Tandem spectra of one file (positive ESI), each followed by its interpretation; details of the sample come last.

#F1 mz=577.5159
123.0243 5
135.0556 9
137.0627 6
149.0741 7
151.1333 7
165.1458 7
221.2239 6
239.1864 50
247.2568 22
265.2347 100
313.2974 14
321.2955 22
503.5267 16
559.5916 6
Composition C37H69O4+; not identified further. This scan alone may not settle the call. Much of the strong signal is not assigned to this ion. Observed at 72.3 min.

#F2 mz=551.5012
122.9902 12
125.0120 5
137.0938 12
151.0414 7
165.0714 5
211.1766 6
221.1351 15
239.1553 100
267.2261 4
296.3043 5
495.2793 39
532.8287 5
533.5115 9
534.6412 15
Composition C35H67O4+; not identified further. This scan alone may not settle the call. Observed at 72.2 min.

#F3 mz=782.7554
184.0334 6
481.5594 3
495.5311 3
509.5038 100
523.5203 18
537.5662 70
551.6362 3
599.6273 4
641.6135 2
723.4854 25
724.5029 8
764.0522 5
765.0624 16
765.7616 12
Ion formula probably C49H100NO5+. This scan alone may not settle the call. Observed at 71.7 min.

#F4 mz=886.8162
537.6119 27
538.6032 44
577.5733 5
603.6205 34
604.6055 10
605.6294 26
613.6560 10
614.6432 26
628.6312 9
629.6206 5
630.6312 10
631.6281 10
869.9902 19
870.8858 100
Ion formula probably C57H108NO5+. This scan alone may not settle the call. Observed at 72.1 min.

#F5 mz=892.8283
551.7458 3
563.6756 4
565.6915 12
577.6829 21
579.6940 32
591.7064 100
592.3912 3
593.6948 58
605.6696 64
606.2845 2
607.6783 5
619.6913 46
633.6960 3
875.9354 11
Ion formula probably C56H110NO6+. This scan alone may not settle the call. Observed at 72.2 min.

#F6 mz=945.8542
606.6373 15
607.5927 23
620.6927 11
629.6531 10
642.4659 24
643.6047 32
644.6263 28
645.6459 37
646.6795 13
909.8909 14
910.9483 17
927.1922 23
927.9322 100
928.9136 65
Ion formula probably C59H113N2O6+. Another ion of the same compound would help confirm this. Observed at 71.9 min.

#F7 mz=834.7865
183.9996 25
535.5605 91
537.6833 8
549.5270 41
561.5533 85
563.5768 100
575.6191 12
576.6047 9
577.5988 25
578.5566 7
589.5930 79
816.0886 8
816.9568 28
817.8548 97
Ion formula probably C53H104NO5+. Observed at 71.7 min.

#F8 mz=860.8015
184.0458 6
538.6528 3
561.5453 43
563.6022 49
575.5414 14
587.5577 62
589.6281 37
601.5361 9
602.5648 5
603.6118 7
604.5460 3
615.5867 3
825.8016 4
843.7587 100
Ion formula probably C55H106NO5+. This scan alone may not settle the call. Observed at 71.8 min.

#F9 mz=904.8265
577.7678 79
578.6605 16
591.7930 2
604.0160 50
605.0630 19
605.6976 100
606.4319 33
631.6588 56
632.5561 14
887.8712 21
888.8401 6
Ion formula probably C57H110NO6+. Observed at 71.8 min.

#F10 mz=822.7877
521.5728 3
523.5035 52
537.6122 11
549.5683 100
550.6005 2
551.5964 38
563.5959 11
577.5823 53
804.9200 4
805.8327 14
Ion formula probably C52H104NO5+. This scan alone may not settle the call. Observed at 72.1 min.

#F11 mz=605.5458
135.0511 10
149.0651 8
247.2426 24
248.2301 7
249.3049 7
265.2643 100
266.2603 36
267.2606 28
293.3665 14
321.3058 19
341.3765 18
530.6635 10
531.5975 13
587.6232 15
Composition C39H73O4+; not identified further. This scan alone may not settle the call. Observed at 72.3 min.

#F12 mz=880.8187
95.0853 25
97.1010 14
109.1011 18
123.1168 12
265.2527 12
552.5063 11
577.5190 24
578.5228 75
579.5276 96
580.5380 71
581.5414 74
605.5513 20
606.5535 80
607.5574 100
Ion formula probably C55H108NO6+. The selected precursor is its M+2 isotope peak. Observed at 71.8 min.

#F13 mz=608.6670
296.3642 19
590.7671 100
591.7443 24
Reads as inorganic or metal-containing ion. This scan alone may not settle the call. (p = 0.78). Observed at 71.7 min.

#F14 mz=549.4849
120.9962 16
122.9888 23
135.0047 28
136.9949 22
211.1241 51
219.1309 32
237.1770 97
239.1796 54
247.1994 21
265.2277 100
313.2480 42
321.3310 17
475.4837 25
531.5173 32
Composition C35H65O4+; not identified further. This scan alone may not settle the call. Much of the strong signal is not assigned to this ion. Observed at 71.7 min.

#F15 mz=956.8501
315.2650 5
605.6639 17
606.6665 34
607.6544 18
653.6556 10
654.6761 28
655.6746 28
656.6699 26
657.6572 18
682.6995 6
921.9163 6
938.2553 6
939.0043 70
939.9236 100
Ion formula probably C61H112NO6+. The selected precursor is its M+2 isotope peak. Observed at 71.7 min.

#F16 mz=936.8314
311.2566 3
589.6530 57
590.6331 4
591.6478 4
607.6639 5
608.7231 3
637.6476 29 C42H85O3+
650.6346 2
651.6269 17 C42H83O4+
652.6304 4
653.6432 5 C42H85O4+
679.6919 3
919.8790 100
920.4987 3
Ion formula probably C61H110NO5+. This scan alone may not settle the call. (p = 0.74). Observed at 71.6 min.

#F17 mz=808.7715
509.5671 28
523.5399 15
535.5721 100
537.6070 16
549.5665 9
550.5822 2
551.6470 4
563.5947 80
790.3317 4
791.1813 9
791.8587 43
Ion formula probably C51H102NO5+. Observed at 71.6 min.

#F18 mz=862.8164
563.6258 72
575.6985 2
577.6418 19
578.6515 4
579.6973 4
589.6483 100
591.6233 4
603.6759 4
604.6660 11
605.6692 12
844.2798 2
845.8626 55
Ion formula probably C55H108NO5+. This scan alone may not settle the call. Observed at 72.3 min.

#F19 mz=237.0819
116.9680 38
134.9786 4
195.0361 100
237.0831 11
Likely calcium adduct ion: CaC8H21O3S+. (p = 0.93). Observed at 71.8 min.

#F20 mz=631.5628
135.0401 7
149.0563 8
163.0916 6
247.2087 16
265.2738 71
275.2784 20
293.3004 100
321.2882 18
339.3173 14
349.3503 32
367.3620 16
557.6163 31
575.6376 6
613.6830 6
Composition C41H75O4+; not identified further. This scan alone may not settle the call. Much of the strong signal is not assigned to this ion. Observed at 71.9 min.

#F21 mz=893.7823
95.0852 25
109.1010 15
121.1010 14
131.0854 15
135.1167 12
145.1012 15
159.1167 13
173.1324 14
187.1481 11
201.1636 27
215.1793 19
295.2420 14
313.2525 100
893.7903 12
By mass alone: 173.1324 C13H17+, 159.1167 C12H15+, 145.1012 C11H13+, 135.1167 C10H15+, 131.0854 C10H11+, 121.1010 C9H13+, 109.1010 C8H13+, 95.0852 C7H11+. Observed at 71.7 min.

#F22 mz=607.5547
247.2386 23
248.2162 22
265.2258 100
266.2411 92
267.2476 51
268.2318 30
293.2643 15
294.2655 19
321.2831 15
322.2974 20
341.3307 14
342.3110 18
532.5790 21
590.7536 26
Ion formula probably C39H73O4+. The selected precursor is its M+2 isotope peak. Observed at 72.0 min.

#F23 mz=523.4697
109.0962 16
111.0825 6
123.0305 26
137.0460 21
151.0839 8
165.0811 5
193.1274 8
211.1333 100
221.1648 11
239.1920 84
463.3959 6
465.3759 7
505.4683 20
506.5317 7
Composition C33H63O4+; not identified further. This scan alone may not settle the call. Observed at 71.8 min.

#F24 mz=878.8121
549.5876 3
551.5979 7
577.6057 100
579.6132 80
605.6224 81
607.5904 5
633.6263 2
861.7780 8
Ion formula probably C55H108NO6+. This scan alone may not settle the call. Observed at 72.1 min.

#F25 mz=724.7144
257.2470 25 C16H33O2+
283.2628 48 C18H35O2+
285.2783 14 C18H37O2+
297.2782 20 C19H37O2+
311.2943 100 C20H39O2+
325.3100 17 C21H41O2+
339.3256 52 C22H43O2+
367.3568 15 C24H47O2+
395.3882 17 C26H51O2+
397.4037 20 C26H53O2+
423.4197 50 C28H55O2+
451.4503 77 C30H59O2+
465.4660 17 C31H61O2+
479.4817 36 C32H63O2+
[M+NH4]+ of C46H90O4; a weak lead is 2-hexadecanoyloxytetradecyl hexadecanoate, CCCCCCCCCCCCCCCC(=O)OCC(CCCCCCCCCCCC)OC(=O)CCCCCCCCCCCCCCC or something close to it. (p = 0.51). Observed at 71.8 min.

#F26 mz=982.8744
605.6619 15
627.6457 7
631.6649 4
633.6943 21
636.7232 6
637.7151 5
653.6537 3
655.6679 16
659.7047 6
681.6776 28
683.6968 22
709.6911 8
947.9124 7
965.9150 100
Ion formula probably C63H116NO6+. This scan alone may not settle the call. Observed at 72.3 min.

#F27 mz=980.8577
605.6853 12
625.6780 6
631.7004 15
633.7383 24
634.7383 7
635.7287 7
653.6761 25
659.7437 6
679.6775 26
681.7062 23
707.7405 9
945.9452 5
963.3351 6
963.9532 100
Ion formula probably C63H114NO6+. Observed at 71.8 min.

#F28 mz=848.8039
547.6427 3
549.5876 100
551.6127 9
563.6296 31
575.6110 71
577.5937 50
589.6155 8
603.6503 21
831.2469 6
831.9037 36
Ion formula probably C54H106NO5+. This scan alone may not settle the call. Observed at 72.1 min.

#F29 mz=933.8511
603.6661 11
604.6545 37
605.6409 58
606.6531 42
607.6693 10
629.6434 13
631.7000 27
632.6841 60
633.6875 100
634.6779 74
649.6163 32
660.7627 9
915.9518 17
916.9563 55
Ion formula probably C58H113N2O6+. This scan alone may not settle the call. Observed at 72.0 min.

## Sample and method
Source: Homo sapiens
Mass spectrometer: LTQ Orbitrap Velos
Preparation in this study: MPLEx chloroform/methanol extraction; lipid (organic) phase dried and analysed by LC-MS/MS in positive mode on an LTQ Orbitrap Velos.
Sample metadata: material: Calu-3 2B4 cells; treatment: MERS-CoV delta35 mutant infection; method: lipidomics, positive mode; time: 7 hours
Dataset: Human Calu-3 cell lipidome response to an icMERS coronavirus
